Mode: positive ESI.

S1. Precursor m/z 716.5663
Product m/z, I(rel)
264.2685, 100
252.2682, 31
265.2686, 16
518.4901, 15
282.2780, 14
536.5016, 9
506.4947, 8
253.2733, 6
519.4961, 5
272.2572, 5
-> Probably HexCer 34:1;O3, C40H77NO9, as [M+H]+. Estimated probability 0.71. RT 8.4 min.
Peak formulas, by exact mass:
  m/z 252.2682 C17H34N+
  m/z 264.2685 C18H34N+
  m/z 272.2572 C16H34NO2+
  m/z 282.2780 C18H36NO+
  m/z 506.4947 C33H64NO2+
  m/z 518.4901 C34H64NO2+ (C6H14O7 lost)
  m/z 536.5016 C34H66NO3+ (C6H12O6 lost)

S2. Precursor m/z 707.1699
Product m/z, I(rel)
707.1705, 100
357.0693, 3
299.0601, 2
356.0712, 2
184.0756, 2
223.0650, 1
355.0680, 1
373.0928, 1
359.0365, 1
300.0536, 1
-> Reads as siloxane background ion. Estimated probability 0.95. RT 8.5 min.

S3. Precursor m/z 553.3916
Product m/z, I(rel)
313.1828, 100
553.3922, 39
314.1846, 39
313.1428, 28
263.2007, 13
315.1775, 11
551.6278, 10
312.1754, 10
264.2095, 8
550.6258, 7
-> Ion formula probably C30H58NaO5S+. Estimated probability 0.71. RT 8.8 min.
Ranked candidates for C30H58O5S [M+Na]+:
  Didodecyl 3,3'-sulphinylbispropionate, CCCCCCCCCCCCOC(=O)CC[S+]([O-])CCC(=O)OCCCCCCCCCCCC (0.37)
  none of these (0.63)
Peak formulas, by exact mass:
  m/z 313.1428 C14H26NaO4S+
  m/z 553.3922 C30H58NaO5S+ (precursor)

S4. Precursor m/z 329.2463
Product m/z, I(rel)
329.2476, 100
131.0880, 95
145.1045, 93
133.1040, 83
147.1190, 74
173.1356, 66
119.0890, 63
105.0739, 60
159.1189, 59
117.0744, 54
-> Composition C22H33O2+; not identified further. This scan alone may not settle the call. Much of the strong signal is not assigned to this ion. RT 7.1 min.

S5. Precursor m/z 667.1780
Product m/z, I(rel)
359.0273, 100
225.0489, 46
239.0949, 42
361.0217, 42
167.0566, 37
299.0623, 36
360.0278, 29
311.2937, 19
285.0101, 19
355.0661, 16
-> Reads as siloxane background ion. This scan alone may not settle the call. Estimated probability 0.93. RT 8.5 min.

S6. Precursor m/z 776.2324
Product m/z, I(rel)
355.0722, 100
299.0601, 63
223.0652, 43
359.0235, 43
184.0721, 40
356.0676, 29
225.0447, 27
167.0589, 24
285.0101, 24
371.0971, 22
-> Reads as siloxane background ion. Estimated probability 0.95. RT 8.9 min.

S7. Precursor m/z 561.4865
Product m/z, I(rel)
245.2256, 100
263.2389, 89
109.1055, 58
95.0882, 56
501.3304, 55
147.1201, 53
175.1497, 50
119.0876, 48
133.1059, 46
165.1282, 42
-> Composition C36H65O4+; not identified further. This scan alone may not settle the call. Much of the strong signal is not assigned to this ion. RT 7.2 min.

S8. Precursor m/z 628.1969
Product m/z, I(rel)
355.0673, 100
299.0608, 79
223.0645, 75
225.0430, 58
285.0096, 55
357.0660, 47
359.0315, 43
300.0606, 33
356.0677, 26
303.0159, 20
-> Reads as siloxane background ion. Estimated probability 0.95. RT 8.1 min.

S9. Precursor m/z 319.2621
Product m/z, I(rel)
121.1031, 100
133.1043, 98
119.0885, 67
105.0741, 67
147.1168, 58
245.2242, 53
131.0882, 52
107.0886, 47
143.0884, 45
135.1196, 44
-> Unassigned. RT 7.9 min.

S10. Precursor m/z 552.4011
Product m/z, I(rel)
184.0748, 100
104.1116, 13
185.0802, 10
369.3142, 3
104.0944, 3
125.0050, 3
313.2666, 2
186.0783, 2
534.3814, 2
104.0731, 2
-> Probably LPC 20:0 or its isomer PC O-20:0, C28H58NO7P, as [M+H]+. This scan alone may not settle the call. Estimated probability 0.78. RT 7.0 min.

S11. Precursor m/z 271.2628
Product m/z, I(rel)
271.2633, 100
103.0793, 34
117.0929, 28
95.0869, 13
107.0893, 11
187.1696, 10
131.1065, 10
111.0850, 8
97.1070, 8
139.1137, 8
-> Composition C17H35O2+; not identified further. RT 8.3 min.

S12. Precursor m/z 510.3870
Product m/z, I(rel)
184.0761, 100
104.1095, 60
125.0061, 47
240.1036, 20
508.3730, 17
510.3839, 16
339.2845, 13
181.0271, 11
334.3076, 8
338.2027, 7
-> Composition C26H57NO6P+; not identified further. RT 6.8 min.

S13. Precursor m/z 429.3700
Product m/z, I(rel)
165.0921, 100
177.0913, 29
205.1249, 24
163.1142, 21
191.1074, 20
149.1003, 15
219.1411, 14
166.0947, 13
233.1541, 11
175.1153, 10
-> Composition C29H49O2+; not identified further. Likely class: Prenol lipids. This scan alone may not settle the call. Estimated probability 0.94. RT 8.8 min.
Ranked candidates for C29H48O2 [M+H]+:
  C=C(C)CCCC(C)CCCC(C)CCCC1(C)CCc2c(C)c(O)c(C)c(C)c2O1 (0.30)
  C=C(C)C(CCC(C)CCCC(C)C)CCC1(C)CCc2c(C)c(O)c(C)c(C)c2O1 (0.03)
  none of these (0.67)
Peak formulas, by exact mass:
  m/z 165.0921 C10H13O2+
  m/z 177.0913 C11H13O2+
  m/z 191.1074 C12H15O2+
  m/z 233.1541 C15H21O2+ (C14H28 lost)

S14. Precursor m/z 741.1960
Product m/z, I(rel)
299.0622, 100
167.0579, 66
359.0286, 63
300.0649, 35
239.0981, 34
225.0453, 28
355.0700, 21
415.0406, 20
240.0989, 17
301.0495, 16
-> Reads as siloxane background ion. Estimated probability 0.95. RT 8.9 min.

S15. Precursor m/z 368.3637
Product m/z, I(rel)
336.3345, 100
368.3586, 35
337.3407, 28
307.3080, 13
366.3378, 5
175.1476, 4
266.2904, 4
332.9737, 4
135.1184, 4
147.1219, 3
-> Tentative formulas, best first: C22H46N3O+ 0.11. RT 6.6 min.

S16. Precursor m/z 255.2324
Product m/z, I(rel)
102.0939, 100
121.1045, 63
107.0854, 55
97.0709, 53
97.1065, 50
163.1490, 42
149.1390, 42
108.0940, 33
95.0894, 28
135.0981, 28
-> Composition C16H31O2+; not identified further. This scan alone may not settle the call. Much of the strong signal is not assigned to this ion. RT 7.0 min.

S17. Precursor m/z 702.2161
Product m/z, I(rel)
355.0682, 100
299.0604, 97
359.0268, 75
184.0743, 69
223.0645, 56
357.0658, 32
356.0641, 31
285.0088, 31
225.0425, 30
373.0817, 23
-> Reads as siloxane background ion. Estimated probability 0.95. RT 8.5 min.

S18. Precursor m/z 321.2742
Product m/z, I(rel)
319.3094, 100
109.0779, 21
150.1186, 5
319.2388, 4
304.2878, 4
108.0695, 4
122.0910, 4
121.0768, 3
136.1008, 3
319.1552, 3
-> Ion formula probably C19H38NaO2+. Another ion of the same compound would help confirm this. Much of the strong signal is not assigned to this ion. RT 8.7 min.

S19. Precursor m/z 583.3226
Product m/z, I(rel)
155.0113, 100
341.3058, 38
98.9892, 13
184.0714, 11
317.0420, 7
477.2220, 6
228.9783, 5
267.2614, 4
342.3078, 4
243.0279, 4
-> Probably LPI 18:0, C27H53O12P, as [M+H-H2O]+. Estimated probability 0.74. RT 6.6 min.
Peak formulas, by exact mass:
  m/z 341.3058 C21H41O3+

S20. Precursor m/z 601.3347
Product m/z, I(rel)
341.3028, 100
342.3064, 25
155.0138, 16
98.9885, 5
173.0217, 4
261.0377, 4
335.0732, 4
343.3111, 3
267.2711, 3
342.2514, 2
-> Probably LPI 18:0, C27H53O12P, as [M+H]+. Estimated probability 0.78. RT 6.6 min.
Peak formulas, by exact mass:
  m/z 341.3028 C21H41O3+

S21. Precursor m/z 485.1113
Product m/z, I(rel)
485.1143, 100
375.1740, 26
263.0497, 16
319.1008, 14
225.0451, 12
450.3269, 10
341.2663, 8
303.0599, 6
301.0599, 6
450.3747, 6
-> Composition C23H21F3N2NaO3S+; not identified further. Another ion of the same compound would help confirm this. Estimated probability 0.90. RT 7.1 min.

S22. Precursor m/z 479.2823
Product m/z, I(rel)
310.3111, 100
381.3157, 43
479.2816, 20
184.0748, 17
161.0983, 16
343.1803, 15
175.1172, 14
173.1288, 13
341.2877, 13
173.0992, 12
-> No annotation. RT 6.6 min.

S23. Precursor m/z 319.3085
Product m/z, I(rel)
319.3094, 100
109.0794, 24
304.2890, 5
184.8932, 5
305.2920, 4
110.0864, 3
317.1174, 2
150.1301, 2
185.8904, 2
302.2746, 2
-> Ion formula probably C21H39N2+. This scan alone may not settle the call. RT 8.7 min.

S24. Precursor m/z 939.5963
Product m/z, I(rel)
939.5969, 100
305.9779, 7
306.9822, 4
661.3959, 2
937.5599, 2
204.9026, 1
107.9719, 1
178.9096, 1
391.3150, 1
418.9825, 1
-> A weak lead: PI 40:3, C49H89O13P, [M+Na]+. This scan alone may not settle the call. Estimated probability 0.69. RT 8.6 min.

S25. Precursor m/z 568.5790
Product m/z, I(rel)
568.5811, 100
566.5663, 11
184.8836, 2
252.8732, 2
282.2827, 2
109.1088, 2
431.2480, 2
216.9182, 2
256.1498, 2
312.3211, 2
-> Reads as inorganic or metal-containing ion. This scan alone may not settle the call. Estimated probability 0.75. RT 8.9 min.

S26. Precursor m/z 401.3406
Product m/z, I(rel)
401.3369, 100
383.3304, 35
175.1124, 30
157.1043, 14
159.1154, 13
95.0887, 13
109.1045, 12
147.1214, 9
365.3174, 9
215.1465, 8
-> Losses from the precursor: H2O to 383.3304. RT 8.0 min.

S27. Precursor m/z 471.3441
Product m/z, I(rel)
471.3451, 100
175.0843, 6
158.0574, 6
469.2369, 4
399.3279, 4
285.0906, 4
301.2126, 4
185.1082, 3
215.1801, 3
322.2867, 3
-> Ion formula probably C30H47O4+. This scan alone may not settle the call. RT 6.7 min.

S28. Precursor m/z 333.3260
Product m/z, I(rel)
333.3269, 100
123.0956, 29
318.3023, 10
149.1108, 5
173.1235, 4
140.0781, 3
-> Ion formula probably C22H41N2+. This scan alone may not settle the call. RT 8.9 min.

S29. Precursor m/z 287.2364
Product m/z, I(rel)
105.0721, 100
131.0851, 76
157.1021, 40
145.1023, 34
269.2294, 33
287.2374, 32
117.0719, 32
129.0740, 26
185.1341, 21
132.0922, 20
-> Composition C20H31O+; not identified further. Another ion of the same compound would help confirm this. RT 7.2 min.

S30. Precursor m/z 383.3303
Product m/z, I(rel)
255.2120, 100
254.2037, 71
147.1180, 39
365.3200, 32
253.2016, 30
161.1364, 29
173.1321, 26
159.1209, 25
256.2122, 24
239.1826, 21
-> Losses from the precursor: H2O to 365.3200. Tentative formulas, best first: C27H43O+ 0.76; C22H43N2O3+ 0.22. If C27H43O+: peaks explained: 365.3200 C27H41+, 255.2120 C19H27+, 173.1321 C13H17+, 147.1180 C11H15+. RT 7.3 min.

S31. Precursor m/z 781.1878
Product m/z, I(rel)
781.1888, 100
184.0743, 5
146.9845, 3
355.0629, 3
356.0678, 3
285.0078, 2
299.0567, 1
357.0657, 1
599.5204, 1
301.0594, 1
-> Reads as siloxane background ion. This scan alone may not settle the call. Estimated probability 0.93. RT 8.9 min.

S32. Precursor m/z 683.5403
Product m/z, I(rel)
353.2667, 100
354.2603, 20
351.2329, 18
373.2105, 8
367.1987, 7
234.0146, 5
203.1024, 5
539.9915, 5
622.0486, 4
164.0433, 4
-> Composition C38H76NaO8+; not identified further. This scan alone may not settle the call. Estimated probability 0.96. RT 7.1 min.

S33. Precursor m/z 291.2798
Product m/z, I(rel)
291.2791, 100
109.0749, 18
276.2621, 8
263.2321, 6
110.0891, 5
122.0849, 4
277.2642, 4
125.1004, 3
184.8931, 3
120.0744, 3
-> Composition C19H35N2+; not identified further. This scan alone may not settle the call. RT 8.2 min.

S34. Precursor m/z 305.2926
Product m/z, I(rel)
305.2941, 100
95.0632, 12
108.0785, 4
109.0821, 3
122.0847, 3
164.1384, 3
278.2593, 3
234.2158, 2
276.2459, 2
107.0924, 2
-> Ion formula probably C20H37N2+. This scan alone may not settle the call. RT 8.6 min.

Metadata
Source given for the study: animalia
MS platform: maXis
Preparation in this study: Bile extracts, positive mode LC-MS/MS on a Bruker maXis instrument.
Material: bile
Method: positive mode LC-MS/MS, maXis
Project: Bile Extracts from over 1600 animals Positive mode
Keywords: Bile Acids, Animals, Bile Salts
Repository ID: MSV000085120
